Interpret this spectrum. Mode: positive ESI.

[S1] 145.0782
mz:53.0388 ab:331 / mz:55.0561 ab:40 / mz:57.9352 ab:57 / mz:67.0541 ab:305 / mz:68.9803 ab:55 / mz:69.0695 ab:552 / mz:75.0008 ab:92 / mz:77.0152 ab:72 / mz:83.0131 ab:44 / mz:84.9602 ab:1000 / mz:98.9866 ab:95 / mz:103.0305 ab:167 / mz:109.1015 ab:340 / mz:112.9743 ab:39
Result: Tentative composition C8H14Cl+. Elutes at 9.3 min.
Peaks: 109.1015 C8H13+; 103.0305 C5H8Cl+; 77.0152 C3H6Cl+; 75.0008 C3H4Cl+; 69.0695 C5H9+; 67.0541 C5H7+; 53.0388 C4H5+

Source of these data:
Mass spectrometer: 6545 Q-TOF LC/MS
Sample metadata: run type: blank
Study: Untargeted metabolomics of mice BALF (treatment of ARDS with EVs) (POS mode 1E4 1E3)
